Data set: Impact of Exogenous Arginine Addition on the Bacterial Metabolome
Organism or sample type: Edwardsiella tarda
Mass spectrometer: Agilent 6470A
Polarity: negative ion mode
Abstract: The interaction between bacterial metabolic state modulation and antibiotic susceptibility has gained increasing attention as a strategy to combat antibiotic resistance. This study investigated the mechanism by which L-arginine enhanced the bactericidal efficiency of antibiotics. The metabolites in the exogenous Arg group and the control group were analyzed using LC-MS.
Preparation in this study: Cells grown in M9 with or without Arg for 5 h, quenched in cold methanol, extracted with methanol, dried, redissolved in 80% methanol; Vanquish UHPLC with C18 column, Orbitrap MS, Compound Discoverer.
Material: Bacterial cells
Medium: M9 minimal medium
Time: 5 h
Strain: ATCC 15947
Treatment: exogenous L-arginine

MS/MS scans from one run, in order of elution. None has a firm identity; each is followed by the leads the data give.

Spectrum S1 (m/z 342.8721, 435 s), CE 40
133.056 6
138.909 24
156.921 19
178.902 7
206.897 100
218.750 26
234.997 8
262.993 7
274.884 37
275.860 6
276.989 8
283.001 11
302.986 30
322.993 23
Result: Likely inorganic or metal-containing ion. The spectrum may be mixed.

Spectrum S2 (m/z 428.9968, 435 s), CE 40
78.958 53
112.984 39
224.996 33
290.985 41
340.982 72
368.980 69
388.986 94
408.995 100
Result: Likely inorganic or metal-containing ion. This scan alone may not settle the call. The spectrum may be mixed.

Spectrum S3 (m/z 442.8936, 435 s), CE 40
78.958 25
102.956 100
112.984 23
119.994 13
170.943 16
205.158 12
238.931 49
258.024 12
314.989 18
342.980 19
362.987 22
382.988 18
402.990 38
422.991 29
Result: Likely inorganic or metal-containing ion. The spectrum may be mixed.

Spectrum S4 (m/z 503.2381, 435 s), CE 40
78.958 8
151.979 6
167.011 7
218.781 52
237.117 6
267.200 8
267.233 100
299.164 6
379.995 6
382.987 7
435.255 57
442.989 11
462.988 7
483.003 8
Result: Ion formula probably C22H41NaO9P-. This ion alone may not settle the call. The spectrum may be mixed.

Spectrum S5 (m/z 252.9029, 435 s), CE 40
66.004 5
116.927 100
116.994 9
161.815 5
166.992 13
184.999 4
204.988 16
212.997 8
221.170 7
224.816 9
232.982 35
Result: Likely inorganic or metal-containing ion. The spectrum may be mixed.

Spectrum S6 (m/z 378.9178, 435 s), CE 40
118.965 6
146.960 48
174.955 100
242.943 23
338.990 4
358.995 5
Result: Likely inorganic or metal-containing ion.

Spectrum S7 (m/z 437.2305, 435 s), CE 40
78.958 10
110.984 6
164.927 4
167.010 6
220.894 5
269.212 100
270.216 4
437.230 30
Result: C20H38O8P-; most likely C20H39O8P as [M-H]-. No structure assigned.
Peaks:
- 437.230 precursor
- 269.212 C16H29O3-
- 167.010 C4H8O5P-
- 110.984 CH4O4P-
- 78.958 O3P-

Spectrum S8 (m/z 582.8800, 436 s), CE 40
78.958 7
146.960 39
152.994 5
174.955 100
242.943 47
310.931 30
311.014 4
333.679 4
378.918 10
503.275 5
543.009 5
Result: Likely inorganic or metal-containing ion.

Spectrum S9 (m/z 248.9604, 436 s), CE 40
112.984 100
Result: Probably not a sample metabolite as such: salt cluster ion, C4O4F6Na-.

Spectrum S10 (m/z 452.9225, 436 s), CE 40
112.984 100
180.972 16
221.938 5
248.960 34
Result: Likely inorganic or metal-containing ion.

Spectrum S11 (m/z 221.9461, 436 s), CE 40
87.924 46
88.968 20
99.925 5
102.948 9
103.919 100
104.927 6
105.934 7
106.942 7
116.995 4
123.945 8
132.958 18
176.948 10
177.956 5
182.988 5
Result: Likely inorganic or metal-containing ion.

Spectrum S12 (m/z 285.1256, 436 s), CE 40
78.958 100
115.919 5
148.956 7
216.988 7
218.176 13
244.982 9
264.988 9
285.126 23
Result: Ranked ion formulas (unconfirmed): C14H22O4P-, score 0.13. The spectrum may be mixed.

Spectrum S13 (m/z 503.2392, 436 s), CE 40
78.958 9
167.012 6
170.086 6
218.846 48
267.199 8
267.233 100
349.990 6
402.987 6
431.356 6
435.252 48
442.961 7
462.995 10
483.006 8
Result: Probably LPA 18:1, C21H41O7P, as [M-H+HCOONa]-. This ion alone may not settle the call. The spectrum may be mixed.
Peaks:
- 267.233 C17H31O2-
- 78.958 O3P-

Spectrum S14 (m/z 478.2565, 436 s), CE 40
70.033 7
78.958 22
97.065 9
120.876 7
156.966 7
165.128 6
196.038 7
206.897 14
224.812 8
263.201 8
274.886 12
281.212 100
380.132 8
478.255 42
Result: Probably PE 17:1, C22H42NO8P, as [M-H]-. The spectrum may be mixed.
Peaks:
- 478.255 precursor
- 281.212 C17H29O3-
- 263.201 C17H27O2-
- 165.128 C11H17O-
- 97.065 C6H9O-
- 78.958 O3P-

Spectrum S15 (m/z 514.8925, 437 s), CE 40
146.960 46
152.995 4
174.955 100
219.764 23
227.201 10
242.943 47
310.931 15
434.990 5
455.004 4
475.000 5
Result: Likely inorganic or metal-containing ion. This scan alone may not settle the call.

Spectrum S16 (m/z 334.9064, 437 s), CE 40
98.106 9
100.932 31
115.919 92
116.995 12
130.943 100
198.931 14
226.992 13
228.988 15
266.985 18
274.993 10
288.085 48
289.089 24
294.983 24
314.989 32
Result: Likely inorganic or metal-containing ion. This scan alone may not settle the call.

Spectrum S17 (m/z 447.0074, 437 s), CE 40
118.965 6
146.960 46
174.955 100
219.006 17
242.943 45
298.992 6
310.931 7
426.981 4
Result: Likely inorganic or metal-containing ion. The spectrum may be mixed.

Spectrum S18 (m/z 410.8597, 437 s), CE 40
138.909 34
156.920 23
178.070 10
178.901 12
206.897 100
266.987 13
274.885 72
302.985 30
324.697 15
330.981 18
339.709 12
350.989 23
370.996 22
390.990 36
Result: Likely inorganic or metal-containing ion. The spectrum may be mixed.

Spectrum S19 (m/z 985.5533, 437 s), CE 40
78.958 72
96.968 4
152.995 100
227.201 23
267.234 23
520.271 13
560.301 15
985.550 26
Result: Probably PE 18:1, C23H44NO8P, as [2M-H]-. This ion alone may not settle the call.
Peaks:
- 985.550 precursor
- 227.201 C14H27O2-
- 96.968 H2O4P-
- 78.958 O3P-

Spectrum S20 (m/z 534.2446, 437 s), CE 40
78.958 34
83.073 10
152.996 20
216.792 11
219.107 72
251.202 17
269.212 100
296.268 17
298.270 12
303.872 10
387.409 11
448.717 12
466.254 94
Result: Tentatively the lipid PE 16:0 (C21H42NO8P, [M-H+HCOONa]-). This ion alone may not settle the call.
Peaks:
- 269.212 C16H29O3-
- 251.202 C16H27O2-
- 78.958 O3P-

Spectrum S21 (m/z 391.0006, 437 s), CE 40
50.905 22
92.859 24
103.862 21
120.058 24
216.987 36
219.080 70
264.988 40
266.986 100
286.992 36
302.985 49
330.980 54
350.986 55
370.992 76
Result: Mass differences fit HF to 370.992, C2H4O2 to 330.980.

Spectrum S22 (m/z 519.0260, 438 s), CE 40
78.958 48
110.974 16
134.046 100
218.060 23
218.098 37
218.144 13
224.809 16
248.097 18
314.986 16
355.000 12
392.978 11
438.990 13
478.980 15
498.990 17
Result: Ranked ion formulas (unconfirmed): C22H16ClN2O9S-, score 0.18. The spectrum may be mixed.

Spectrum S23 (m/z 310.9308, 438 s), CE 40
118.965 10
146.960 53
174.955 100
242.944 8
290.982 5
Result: Likely inorganic or metal-containing ion.

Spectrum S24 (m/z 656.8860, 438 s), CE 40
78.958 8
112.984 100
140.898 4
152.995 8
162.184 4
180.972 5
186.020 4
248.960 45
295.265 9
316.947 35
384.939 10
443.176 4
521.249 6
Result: Likely inorganic or metal-containing ion.

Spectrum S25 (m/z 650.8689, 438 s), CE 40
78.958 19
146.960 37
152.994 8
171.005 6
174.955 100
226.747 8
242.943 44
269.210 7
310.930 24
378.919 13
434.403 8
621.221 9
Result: Likely inorganic or metal-containing ion.

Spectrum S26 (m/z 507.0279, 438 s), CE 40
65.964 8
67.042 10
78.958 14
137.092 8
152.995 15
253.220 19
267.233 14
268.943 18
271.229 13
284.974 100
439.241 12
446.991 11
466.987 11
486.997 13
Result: Likely inorganic or metal-containing ion. The spectrum may be mixed.

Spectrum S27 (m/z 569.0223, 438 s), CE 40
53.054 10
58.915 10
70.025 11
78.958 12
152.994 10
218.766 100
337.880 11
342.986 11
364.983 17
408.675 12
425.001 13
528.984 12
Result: Likely inorganic or metal-containing ion.

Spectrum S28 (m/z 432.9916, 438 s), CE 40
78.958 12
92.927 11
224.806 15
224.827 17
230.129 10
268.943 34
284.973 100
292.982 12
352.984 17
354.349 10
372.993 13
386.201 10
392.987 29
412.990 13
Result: Likely inorganic or metal-containing ion. The spectrum may be mixed.

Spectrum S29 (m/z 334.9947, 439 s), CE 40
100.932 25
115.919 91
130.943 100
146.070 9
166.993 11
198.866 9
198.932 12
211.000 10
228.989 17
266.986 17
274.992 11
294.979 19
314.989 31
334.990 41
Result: Likely inorganic or metal-containing ion. The spectrum may be mixed.
